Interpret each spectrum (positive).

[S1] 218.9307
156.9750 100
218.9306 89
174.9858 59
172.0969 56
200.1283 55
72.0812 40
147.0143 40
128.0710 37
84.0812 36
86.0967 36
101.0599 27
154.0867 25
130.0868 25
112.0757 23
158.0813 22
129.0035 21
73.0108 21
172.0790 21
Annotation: No confident match or formula. Retention time: 20 s.

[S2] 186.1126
186.1124 100 C9H16NO3+ precursor
140.1073 29 C8H14NO+ loss of CH2O2
168.1021 20 C9H14NO2+ loss of H2O
157.9758 11
126.0916 11 C7H12NO+ loss of C2H4O2
116.0710 10 C5H10NO2+ loss of C4H6O
70.0656 10 C4H8N+
158.9721 9
138.0554 8 C7H8NO2+ loss of C2H8O
175.9865 7
168.0648 6
140.0705 6 C7H10NO2+ loss of C2H6O
176.9829 6
84.0811 5 C5H10N+
128.0711 5 C6H10NO2+ loss of C3H6O
126.0551 5 C6H8NO2+ loss of C3H8O
172.9528 5
122.0603 5 C7H8NO+ loss of C2H8O2
Annotation: Ion C9H16NO3+, likely [M+H]+ of C9H15NO3; structure open. (p = 0.80). Retention time: 20 s.

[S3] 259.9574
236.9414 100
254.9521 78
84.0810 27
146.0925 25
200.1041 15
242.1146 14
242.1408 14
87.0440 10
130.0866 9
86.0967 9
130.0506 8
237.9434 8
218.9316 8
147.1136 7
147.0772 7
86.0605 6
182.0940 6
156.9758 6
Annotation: No confident match or formula. Retention time: 20 s.

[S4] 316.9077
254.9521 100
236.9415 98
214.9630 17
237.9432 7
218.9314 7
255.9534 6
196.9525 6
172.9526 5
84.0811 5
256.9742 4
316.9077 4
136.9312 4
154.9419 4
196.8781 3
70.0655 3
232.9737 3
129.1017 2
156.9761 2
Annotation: Likely inorganic or metal-containing ion. (p = 0.80). Retention time: 20 s.

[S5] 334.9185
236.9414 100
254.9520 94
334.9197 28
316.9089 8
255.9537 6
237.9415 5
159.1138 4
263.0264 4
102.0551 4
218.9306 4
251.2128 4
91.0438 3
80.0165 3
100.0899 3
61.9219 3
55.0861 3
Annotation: Likely inorganic or metal-containing ion. (p = 0.80). Retention time: 21 s.

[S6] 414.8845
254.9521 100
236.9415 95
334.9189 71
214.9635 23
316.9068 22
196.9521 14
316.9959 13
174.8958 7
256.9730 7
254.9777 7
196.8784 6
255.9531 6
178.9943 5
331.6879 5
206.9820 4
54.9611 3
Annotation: Likely inorganic or metal-containing ion. (p = 0.80). Retention time: 21 s.

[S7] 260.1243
260.1241 100 C10H18N3O5+ precursor
236.9415 62
254.9521 49
84.0810 44 C5H10N+
86.0966 22 C5H12N+
146.0927 22 C5H12N3O2+
147.0768 13 C5H11N2O3+
242.1393 13
200.1038 13 C8H14N3O3+ loss of C2H4O2
129.1021 11 C6H13N2O+
130.0500 11 C5H8NO3+
87.0442 9 C4H7O2+
242.1134 9 C10H16N3O4+ loss of H2O
147.1133 8 C6H15N2O2+
130.0864 8 C6H12NO2+
114.0552 8 C5H8NO2+
128.0707 6 C6H10NO2+
255.9534 5
Annotation: Ion C10H18N3O5+, likely [M+H]+ of C10H17N3O5; structure open. Likely class: Carboxylic acids and derivatives. (p = 0.85). Retention time: 21 s.

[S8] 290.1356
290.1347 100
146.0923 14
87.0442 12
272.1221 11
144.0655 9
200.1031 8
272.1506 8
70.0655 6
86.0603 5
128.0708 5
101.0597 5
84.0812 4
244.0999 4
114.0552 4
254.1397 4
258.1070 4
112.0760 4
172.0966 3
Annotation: Fragments with one fitting formula: 172.0966 C8H14NO3+, 146.0923 C5H12N3O2+, 144.0655 C6H10NO3+, 128.0708 C6H10NO2+, 114.0552 C5H8NO2+, 112.0760 C6H10NO+, 101.0597 C5H9O2+, 87.0442 C4H7O2+, 86.0603 C4H8NO+, 84.0812 C5H10N+, 70.0655 C4H8N+. Retention time: 21 s.

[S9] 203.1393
203.1393 100 C9H19N2O3+ precursor
179.9909 19
144.1021 18 C7H14NO2+ loss of C2H5NO
100.0759 13 C5H10NO+
101.0599 13 C5H9O2+
86.0967 12 C5H12N+
156.9749 7
185.1284 6 C9H17N2O2+ loss of H2O
198.0016 6
142.0867 4 C7H12NO2+ loss of C2H7NO
158.1180 4 C8H16NO2+ loss of CH3NO
126.0916 4 C7H12NO+ loss of C2H7NO2
102.0914 4 C5H12NO+
158.0813 4 C7H12NO3+ loss of C2H7N
186.1129 4 C9H16NO3+ loss of NH3
118.0863 3 C5H12NO2+ loss of C4H7NO
84.0811 3 C5H10N+
174.9852 3
Annotation: The ion is C9H19N2O3+. (p = 0.99). Retention time: 23 s.

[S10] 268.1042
136.0620 100 C5H6N5+ protonated adenine
150.0552 58 C8H8NO2+
151.0587 10
268.1050 7 C10H14N5O4+ precursor
55.0548 4
101.0601 4
168.0661 3
87.0444 3
Annotation: [M+H]+ of C10H13N5O4, probably Adenosine, Nc1ncnc2c1ncn2C1OC(CO)C(O)C1O. Likely class: Purine nucleosides. (p = 0.76). Retention time: 23 s.
Structure candidates for C10H13N5O4 [M+H]+, most likely first: Adenosine, Nc1ncnc2c1ncn2C1OC(CO)C(O)C1O 0.76 | something else 0.24

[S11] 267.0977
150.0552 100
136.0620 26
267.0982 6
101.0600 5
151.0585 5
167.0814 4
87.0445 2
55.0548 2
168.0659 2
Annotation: Ranked ion formulas (unconfirmed): C12H15N2O5+ 0.79. If right, neutral C12H14N2O5, [M+H]+. Under C12H15N2O5+: fragments: 167.0814 C8H11N2O2+, 150.0552 C8H8NO2+, 101.0600 C5H9O2+. Retention time: 23 s.

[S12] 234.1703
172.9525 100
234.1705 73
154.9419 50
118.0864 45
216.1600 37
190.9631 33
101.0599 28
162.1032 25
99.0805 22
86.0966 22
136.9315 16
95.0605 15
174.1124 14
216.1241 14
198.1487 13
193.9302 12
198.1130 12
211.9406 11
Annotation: Ion C11H24NO4+, likely [M+H]+ of C11H23NO4; structure open. Retention time: 24 s.

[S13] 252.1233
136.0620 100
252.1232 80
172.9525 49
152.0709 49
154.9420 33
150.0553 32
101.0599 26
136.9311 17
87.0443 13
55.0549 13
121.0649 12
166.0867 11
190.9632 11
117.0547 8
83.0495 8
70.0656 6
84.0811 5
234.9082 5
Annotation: Best ion formula, uncertain: C13H18NO4+. A better scan would help confirm this. Retention time: 25 s.

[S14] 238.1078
238.1072 100 C12H16NO4+ precursor
138.0551 51 C7H8NO2+
101.0599 30 C5H9O2+
55.0548 20 C4H7+
220.0979 19 C12H14NO3+ loss of H2O
152.0712 18 C8H10NO2+ loss of C4H6O2
87.0444 16 C4H7O2+
146.0601 11 C9H8NO+ loss of C3H8O3
192.1020 10 C11H14NO2+ loss of CH2O2
138.0917 9 C8H12NO+
108.0809 7 C7H10N+
194.0809 7 C10H12NO3+ loss of C2H4O
83.0495 7 C5H7O+
70.0655 6 C4H8N+
191.1177 6
161.0601 5 C10H9O2+ loss of C2H7NO2
85.0288 5 C4H5O2+
220.0614 5
Annotation: Ion C12H16NO4+, likely [M+H]+ of C12H15NO4; structure open. (p = 0.82). Retention time: 25 s.

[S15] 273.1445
273.1461 100 C12H21N2O5+ precursor
122.0714 23
151.0618 18
84.0811 15 C5H10N+
101.0599 14 C5H9O2+
70.0656 14 C4H8N+
128.0706 13 C6H10NO2+
256.1551 12
87.0444 11 C4H7O2+
112.0759 11 C6H10NO+
100.0761 10 C5H10NO+
255.1339 9 C12H19N2O4+ loss of H2O
130.0863 9 C6H12NO2+
86.0603 8 C4H8NO+
98.0601 8 C5H8NO+
68.0500 8 C4H6N+
72.0812 7 C4H10N+
116.0710 7 C5H10NO2+
Annotation: The ion is C12H21N2O5+. Likely class: Carboxylic acids and derivatives. A better scan would help confirm this. (p = 0.97). Retention time: 25 s.

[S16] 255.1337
255.1345 100 C12H19N2O4+ precursor
236.9422 16
87.0443 14 C4H7O2+
169.0976 14 C8H13N2O2+ loss of C4H6O2
101.0599 10 C5H9O2+
70.0656 8 C4H8N+
55.0549 8 C4H7+
182.0397 8
155.0813 7 C7H11N2O2+
84.0810 7 C5H10N+
237.1231 7 C12H17N2O3+ loss of H2O
138.0546 7 C7H8NO2+
138.0917 6 C8H12NO+
152.0705 6 C8H10NO2+
237.0876 6
196.1083 6
209.0929 6 C10H13N2O3+ loss of C2H6O
156.0660 6 C7H10NO3+ loss of C5H9NO
Annotation: The ion is C12H19N2O4+. A better scan would help confirm this. (p = 0.95). Retention time: 25 s.

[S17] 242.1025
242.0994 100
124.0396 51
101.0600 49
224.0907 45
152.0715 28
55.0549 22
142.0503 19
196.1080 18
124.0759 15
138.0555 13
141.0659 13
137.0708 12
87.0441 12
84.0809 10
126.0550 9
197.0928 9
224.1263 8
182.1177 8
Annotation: Fragments with one fitting formula: 142.0503 C6H8NO3+, 138.0555 C7H8NO2+, 137.0708 C7H9N2O+, 126.0550 C6H8NO2+, 124.0759 C7H10NO+, 124.0396 C6H6NO2+, 101.0600 C5H9O2+, 87.0441 C4H7O2+, 84.0809 C5H10N+. Retention time: 26 s.

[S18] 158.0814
158.0815 100 C7H12NO3+ precursor
112.0759 30 C6H10NO+ loss of CH2O2
140.0708 16 C7H10NO2+ loss of H2O
112.1123 6
125.0029 4
106.9922 4
84.0811 3 C5H10N+ loss of C2H2O3
128.9511 3
98.0965 2
97.0078 2
70.0656 2 C4H8N+ loss of C3H4O3
98.0602 2 C5H8NO+ loss of C2H4O2
55.9350 2
114.0550 2 C5H8NO2+ loss of C2H4O
146.9616 2
58.0658 1 C3H8N+
86.0604 1 C4H8NO+ loss of C3H4O2
140.1073 1
Annotation: Ion C7H12NO3+, likely [M+H]+ of C7H11NO3; structure open. (p = 0.83). Retention time: 27 s.

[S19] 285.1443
285.1458 100 C13H21N2O5+ precursor
87.0444 12 C4H7O2+
101.0597 12 C5H9O2+
267.1354 12
122.0596 11 C7H8NO+
70.0655 10 C4H8N+
239.1387 9 C12H19N2O3+ loss of CH2O2
142.0867 9 C7H12NO2+
128.0702 8 C6H10NO2+
98.0601 8 C5H8NO+
104.1074 7 C5H14NO+
84.0810 7 C5H10N+
167.0827 7 C8H11N2O2+
Annotation: Best ion formula, uncertain: C13H21N2O5+. A better scan would help confirm this. (p = 0.76). Retention time: 27 s.

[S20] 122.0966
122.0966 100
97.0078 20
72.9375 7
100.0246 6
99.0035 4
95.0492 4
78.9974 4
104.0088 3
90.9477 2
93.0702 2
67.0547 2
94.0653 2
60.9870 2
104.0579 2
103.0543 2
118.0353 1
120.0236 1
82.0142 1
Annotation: Best ion formula, uncertain: C8H12N+. A better scan would help confirm this. Retention time: 28 s.

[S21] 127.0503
127.0504 100 C5H7N2O2+ precursor
110.0239 28 C5H4NO2+ loss of NH3
84.0447 12 C4H6NO+ loss of HNCO
100.0758 10
109.0397 7 C5H5N2O+ loss of H2O
82.0655 5
100.0246 5
105.0034 5
81.0450 3 C4H5N2+ loss of CH2O2
56.0500 3 C3H6N+ loss of C2HNO2
70.0655 2
81.0338 2
55.9349 2
110.0604 2
86.9928 2
84.9600 2
55.0548 2 C4H7+ loss of CN2O2
82.0291 2 C4H4NO+ loss of CH3NO
Annotation: [M+H]+ of C5H6N2O2, probably Thymine, Cc1cnc(O)nc1O. Likely class: Diazines. (p = 0.85). Retention time: 28 s.
Structure candidates for C5H6N2O2 [M+H]+, most likely first: Thymine, Cc1cnc(O)nc1O 0.85 | something else 0.15

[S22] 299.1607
299.1605 100 C14H23N2O5+ precursor
136.0618 21
130.0866 15 C6H12NO2+
199.1083 11 C9H15N2O3+
281.1511 11
84.0811 11 C5H10N+
83.0495 10 C5H7O+
101.0597 8 C5H9O2+
120.0809 8 C8H10N+
105.8487 8
130.0483 7
181.0979 7 C9H13N2O2+
70.0656 6 C4H8N+
132.9804 6
Annotation: Best ion formula, uncertain: C14H23N2O5+. A better scan would help confirm this. (p = 0.79). Retention time: 29 s.

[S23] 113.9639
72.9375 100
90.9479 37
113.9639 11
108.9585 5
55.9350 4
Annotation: Likely inorganic or metal-containing ion. (p = 0.80). Retention time: 29 s.

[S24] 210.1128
210.1126 100 C11H16NO3+ precursor
110.0601 64 C6H8NO+
101.0599 32 C5H9O2+
55.0548 19 C4H7+
87.0444 16 C4H7O2+
205.9280 16
187.9169 16
83.0492 14 C5H7O+
124.0758 13 C7H10NO+ loss of C4H6O2
152.0706 11 C8H10NO2+ loss of C3H6O
192.0646 10
164.1073 9 C10H14NO+ loss of CH2O2
150.0554 8 C8H8NO2+ loss of C3H8O
192.1019 8 C11H14NO2+ loss of H2O
164.0701 7 C9H10NO2+ loss of C2H6O
74.0604 7 C3H8NO+
193.0966 7
193.1347 6
Annotation: Ion C11H16NO3+, likely [M+H]+ of C11H15NO3; structure open. (p = 0.73). Retention time: 30 s.

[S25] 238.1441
238.1440 100 C13H20NO3+ precursor
138.0917 40 C8H12NO+
120.0809 30 C8H10N+
101.0600 25 C5H9O2+
55.0549 16 C4H7+
83.0493 11 C5H7O+
179.0697 8 C10H11O3+ loss of C3H9N
220.0964 6
138.0551 5 C7H8NO2+
178.0863 5 C10H12NO2+ loss of C3H8O
166.0865 5 C9H12NO2+ loss of C4H8O
220.1325 4 C13H18NO2+ loss of H2O
152.1081 4 C9H14NO+ loss of C4H6O2
194.0823 4 C10H12NO3+ loss of C3H8
98.0606 4 C5H8NO+
Annotation: Ion C13H20NO3+, likely [M+H]+ of C13H19NO3; structure open. (p = 0.71). Retention time: 30 s.
Structure candidates for C13H19NO3 [M+H]+, most likely first: 7-Angelylretronecine, CC=C(C)C(=O)OC1CCN2CC=C(CO)C12 0.38 | CC=C(C)C(=O)OCC1=CCN2CCC(O)C12 0.07 | CC=C(C)C(=O)OCC1=CCN2CC(O)CC12 0.06 | CC=C(C)C(=O)OC1CC2C(CO)=CCN2C1 0.05 | something else 0.44

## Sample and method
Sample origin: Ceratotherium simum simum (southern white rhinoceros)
Instrument: Q Exactive
Material: feces
Method: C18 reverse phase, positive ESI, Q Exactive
Health: healthy
Sex: female
Setting: zoo
Latitude and longitude as deposited: 32.88 N, 117.23 W
Extract: methanol-water (1:1)
Dataset: SD Zoo - Rhino fecal samples 2019
